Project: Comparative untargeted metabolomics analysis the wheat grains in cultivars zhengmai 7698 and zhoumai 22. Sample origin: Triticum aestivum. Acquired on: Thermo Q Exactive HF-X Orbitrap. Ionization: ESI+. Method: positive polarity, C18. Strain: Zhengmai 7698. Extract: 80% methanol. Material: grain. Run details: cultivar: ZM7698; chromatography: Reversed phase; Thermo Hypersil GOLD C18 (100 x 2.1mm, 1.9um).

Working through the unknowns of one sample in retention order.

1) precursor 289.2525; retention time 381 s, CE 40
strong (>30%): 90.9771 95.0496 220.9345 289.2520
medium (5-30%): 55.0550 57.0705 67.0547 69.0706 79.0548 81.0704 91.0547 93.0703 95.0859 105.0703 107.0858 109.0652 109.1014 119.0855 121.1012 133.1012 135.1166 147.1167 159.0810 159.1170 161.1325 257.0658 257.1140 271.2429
Ion formula C20H33O+; adduct and structure open. The spectrum may be mixed.

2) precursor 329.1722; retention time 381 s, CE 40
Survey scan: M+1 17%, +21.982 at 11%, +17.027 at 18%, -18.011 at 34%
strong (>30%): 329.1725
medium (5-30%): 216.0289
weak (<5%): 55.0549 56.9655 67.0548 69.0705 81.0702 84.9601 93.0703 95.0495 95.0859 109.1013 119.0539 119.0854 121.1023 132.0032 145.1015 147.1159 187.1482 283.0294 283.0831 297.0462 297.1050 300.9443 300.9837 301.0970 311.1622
Neutral losses: H2O to 311.1622. Low-mass fragments fit 145.1015 C11H13+, 119.0854 C9H11+, 109.1013 C8H13+, 95.0859 C7H11+, 95.0495 C6H7O+, 93.0703 C7H9+, 81.0702 C6H9+, 69.0705 C5H9+, 67.0548 C5H7+, 55.0549 C4H7+. Formula: undetermined. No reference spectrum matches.

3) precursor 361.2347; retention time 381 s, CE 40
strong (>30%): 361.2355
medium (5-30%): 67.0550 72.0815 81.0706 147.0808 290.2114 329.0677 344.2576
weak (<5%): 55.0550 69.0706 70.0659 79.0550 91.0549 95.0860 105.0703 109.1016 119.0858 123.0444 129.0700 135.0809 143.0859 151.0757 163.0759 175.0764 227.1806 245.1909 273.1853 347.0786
Low-mass fragments fit 143.0859 C11H11+, 135.0809 C9H11O+, 129.0700 C10H9+, 123.0444 C7H7O2+, 119.0858 C9H11+, 109.1016 C8H13+, 105.0703 C8H9+, 95.0860 C7H11+, 91.0549 C7H7+, 81.0706 C6H9+, 79.0550 C6H7+, 72.0815 C4H10N+, 70.0659 C4H8N+, 69.0706 C5H9+, 67.0550 C5H7+, 55.0550 C4H7+. Often a marker: 91.0549 (benzyl or tropylium), 70.0659 (proline immonium); isomers are possible. Formula: undetermined. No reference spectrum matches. The spectrum may be mixed.

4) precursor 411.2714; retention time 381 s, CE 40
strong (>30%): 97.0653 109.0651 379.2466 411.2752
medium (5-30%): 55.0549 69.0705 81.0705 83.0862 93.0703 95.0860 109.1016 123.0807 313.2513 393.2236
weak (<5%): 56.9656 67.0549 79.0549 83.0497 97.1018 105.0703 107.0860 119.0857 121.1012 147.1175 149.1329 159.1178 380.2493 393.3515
Neutral losses: CH4O to 379.2466. Low-mass fragments fit 159.1178 C12H15+, 149.1329 C11H17+, 147.1175 C11H15+, 123.0807 C8H11O+, 121.1012 C9H13+, 119.0857 C9H11+, 109.1016 C8H13+, 109.0651 C7H9O+, 107.0860 C8H11+, 105.0703 C8H9+, 97.1018 C7H13+, 97.0653 C6H9O+, 95.0860 C7H11+, 93.0703 C7H9+, 83.0862 C6H11+, 83.0497 C5H7O+, 81.0705 C6H9+, 79.0549 C6H7+, 69.0705 C5H9+, 67.0549 C5H7+, 55.0549 C4H7+. Formula: undetermined. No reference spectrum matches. The spectrum may be mixed.

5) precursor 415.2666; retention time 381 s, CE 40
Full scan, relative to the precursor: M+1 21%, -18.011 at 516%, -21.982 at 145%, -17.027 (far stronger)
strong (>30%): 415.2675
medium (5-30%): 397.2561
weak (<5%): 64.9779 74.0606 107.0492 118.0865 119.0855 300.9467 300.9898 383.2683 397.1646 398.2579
Best ion formula, uncertain: C20H40NaO7+. This ion alone may not settle the call. Confidence 0.74.
Annotated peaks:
  107.0492 C7H7O+
  119.0855 C9H11+
  397.2561 C20H38NaO6+ loss of H2O
  415.2675 C20H40NaO7+ (precursor)

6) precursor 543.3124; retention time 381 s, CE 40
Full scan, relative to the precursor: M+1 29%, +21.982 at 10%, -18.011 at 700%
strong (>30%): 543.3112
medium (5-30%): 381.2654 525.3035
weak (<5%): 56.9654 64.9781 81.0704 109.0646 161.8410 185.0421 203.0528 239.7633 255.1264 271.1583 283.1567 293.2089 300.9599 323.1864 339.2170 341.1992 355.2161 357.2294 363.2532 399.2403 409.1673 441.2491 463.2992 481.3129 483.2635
Neutral losses: H2O to 525.3035. Low-mass fragments fit 81.0704 C6H9+. Formula candidates: C26H48N4O4PS+, score 0.41. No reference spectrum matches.

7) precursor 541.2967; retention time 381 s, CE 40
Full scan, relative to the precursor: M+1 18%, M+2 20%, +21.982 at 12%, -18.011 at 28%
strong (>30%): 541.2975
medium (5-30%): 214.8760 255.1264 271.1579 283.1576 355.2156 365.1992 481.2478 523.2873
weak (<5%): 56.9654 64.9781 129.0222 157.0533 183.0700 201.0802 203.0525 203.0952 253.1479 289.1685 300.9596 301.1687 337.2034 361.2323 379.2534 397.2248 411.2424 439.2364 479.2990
Ion formula C26H46NaO10+; adduct and structure open. This scan alone may not settle the call.

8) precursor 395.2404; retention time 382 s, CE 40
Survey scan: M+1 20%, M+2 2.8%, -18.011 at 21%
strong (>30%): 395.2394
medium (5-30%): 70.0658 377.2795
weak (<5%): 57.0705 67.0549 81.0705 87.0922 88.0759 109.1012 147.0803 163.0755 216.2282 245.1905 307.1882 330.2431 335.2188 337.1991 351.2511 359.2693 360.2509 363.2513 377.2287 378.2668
Neutral losses: CO2 to 351.2511. Low-mass fragments fit 109.1012 C8H13+, 88.0759 C4H10NO+, 87.0922 C4H11N2+, 81.0705 C6H9+, 70.0658 C4H8N+, 67.0549 C5H7+, 57.0705 C4H9+. Often a marker: 70.0658 (proline immonium); isomers are possible. Formula: undetermined. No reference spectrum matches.

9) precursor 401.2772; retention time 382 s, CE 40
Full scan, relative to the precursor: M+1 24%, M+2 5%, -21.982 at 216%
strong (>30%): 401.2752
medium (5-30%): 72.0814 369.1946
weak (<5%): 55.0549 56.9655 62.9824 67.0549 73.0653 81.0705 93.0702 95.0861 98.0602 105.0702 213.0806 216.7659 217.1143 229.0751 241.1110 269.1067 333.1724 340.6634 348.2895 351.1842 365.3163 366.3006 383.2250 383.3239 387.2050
Low-mass fragments fit 105.0702 C8H9+, 98.0602 C5H8NO+, 95.0861 C7H11+, 93.0702 C7H9+, 81.0705 C6H9+, 73.0653 C4H9O+, 72.0814 C4H10N+, 67.0549 C5H7+, 55.0549 C4H7+. Formula: undetermined. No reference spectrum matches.

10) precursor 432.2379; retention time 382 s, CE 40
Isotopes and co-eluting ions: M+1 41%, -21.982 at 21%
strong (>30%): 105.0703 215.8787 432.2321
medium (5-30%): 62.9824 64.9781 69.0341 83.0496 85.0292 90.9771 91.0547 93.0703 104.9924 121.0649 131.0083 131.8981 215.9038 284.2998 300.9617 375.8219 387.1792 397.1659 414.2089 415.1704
Low-mass fragments fit 105.0703 C8H9+, 93.0703 C7H9+, 91.0547 C7H7+, 85.0292 C4H5O2+, 83.0496 C5H7O+, 69.0341 C4H5O+. Formula: undetermined. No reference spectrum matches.

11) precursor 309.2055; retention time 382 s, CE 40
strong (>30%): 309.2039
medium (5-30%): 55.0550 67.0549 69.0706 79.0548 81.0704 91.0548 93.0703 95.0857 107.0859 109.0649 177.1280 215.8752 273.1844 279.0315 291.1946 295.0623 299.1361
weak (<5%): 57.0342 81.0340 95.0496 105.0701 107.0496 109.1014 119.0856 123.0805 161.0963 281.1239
Neutral losses: H2O to 291.1946, 2 H2O to 273.1844. Low-mass fragments fit 119.0856 C9H11+, 109.1014 C8H13+, 109.0649 C7H9O+, 107.0859 C8H11+, 107.0496 C7H7O+, 105.0701 C8H9+, 95.0857 C7H11+, 95.0496 C6H7O+, 93.0703 C7H9+, 91.0548 C7H7+, 81.0704 C6H9+, 81.0340 C5H5O+, 79.0548 C6H7+, 69.0706 C5H9+, 67.0549 C5H7+, 57.0342 C3H5O+, 55.0550 C4H7+. Often a marker: 91.0548 (benzyl or tropylium); isomers are possible. Formula: undetermined. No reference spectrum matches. The spectrum may be mixed.

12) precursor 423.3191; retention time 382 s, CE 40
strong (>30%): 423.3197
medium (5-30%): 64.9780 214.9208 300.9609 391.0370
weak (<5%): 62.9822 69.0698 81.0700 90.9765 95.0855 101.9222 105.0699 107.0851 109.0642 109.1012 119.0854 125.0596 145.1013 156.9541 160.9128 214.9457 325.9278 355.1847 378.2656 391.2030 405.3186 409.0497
Low-mass fragments fit 145.1013 C11H13+, 119.0854 C9H11+, 109.1012 C8H13+, 107.0851 C8H11+, 105.0699 C8H9+, 95.0855 C7H11+, 81.0700 C6H9+, 69.0698 C5H9+. Formula: undetermined. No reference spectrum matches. The spectrum may be mixed.

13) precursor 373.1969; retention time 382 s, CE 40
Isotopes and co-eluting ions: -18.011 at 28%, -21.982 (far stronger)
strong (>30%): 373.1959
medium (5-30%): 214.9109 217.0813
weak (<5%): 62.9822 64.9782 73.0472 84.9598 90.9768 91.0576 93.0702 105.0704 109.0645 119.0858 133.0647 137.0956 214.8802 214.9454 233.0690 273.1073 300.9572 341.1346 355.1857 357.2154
Low-mass fragments fit 119.0858 C9H11+, 105.0704 C8H9+, 93.0702 C7H9+. Formula: undetermined. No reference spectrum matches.

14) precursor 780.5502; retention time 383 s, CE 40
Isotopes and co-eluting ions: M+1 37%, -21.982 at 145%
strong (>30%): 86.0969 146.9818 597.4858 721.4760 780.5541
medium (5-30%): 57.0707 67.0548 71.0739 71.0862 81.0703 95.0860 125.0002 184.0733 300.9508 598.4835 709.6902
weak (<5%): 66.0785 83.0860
C42H80NNaO8P+; most likely C42H80NO8P as [M+Na]+. No structure assigned. Confidence 0.87.
Annotated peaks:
  57.0707 C4H9+
  67.0548 C5H7+
  71.0862 C5H11+
  81.0703 C6H9+
  83.0860 C6H11+
  86.0969 C5H12N+
  95.0860 C7H11+
  146.9818 C2H5NaO4P+
  780.5541 C42H80NNaO8P+ (precursor)

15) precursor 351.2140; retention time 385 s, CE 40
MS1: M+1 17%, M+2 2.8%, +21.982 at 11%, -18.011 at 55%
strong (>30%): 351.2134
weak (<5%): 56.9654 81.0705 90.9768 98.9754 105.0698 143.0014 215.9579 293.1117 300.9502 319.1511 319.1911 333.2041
Best ion formula, uncertain: C18H32NaO5+. This scan alone may not settle the call.

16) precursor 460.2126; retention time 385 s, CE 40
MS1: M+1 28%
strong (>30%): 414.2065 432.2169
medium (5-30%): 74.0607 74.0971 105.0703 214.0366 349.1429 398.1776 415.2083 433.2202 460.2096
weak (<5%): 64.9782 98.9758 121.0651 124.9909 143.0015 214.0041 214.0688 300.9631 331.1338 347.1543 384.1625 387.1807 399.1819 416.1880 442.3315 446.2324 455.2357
Low-mass fragments fit 105.0703 C8H9+, 74.0971 C4H12N+, 74.0607 C3H8NO+. Formula candidates: C20H34N3O7S+, score 0.20. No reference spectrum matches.

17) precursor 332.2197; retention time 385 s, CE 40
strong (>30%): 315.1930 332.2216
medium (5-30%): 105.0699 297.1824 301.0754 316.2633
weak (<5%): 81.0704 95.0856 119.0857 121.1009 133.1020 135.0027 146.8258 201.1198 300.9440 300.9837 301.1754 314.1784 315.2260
Neutral losses: NH3 to 315.1930. Low-mass fragments fit 105.0699 C8H9+. Formula candidates: C18H31NNaO3+, score 0.13. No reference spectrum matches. The spectrum may be mixed.

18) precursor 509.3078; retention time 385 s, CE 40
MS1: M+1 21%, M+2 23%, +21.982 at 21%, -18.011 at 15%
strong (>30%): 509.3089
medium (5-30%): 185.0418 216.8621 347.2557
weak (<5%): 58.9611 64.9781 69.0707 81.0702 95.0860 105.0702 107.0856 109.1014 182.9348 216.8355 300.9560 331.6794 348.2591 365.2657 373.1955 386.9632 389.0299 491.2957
C26H46NaO8+; most likely C26H46O8 as [M+Na]+. No structure assigned. This scan alone may not settle the call. Confidence 0.91.
Annotated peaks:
  69.0707 C5H9+
  81.0702 C6H9+
  95.0860 C7H11+
  105.0702 C8H9+
  109.1014 C8H13+
  185.0418 C6H10NaO5+
  347.2557 C20H36NaO3+ loss of C6H10O5
  365.2657 C20H38NaO4+ loss of C6H8O4
  509.3089 C26H46NaO8+ (precursor)

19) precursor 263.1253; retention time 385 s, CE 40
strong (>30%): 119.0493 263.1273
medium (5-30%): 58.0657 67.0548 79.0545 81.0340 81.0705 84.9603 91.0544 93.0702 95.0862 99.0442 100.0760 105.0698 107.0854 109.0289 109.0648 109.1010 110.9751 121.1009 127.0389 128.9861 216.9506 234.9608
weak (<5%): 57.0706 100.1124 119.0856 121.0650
Low-mass fragments fit 121.1009 C9H13+, 109.1010 C8H13+, 109.0289 C6H5O2+, 107.0854 C8H11+, 105.0698 C8H9+, 100.0760 C5H10NO+, 99.0442 C5H7O2+, 95.0862 C7H11+, 93.0702 C7H9+, 91.0544 C7H7+, 81.0705 C6H9+, 81.0340 C5H5O+, 79.0545 C6H7+, 67.0548 C5H7+, 58.0657 C3H8N+. Formula: undetermined. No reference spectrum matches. The spectrum may be mixed.
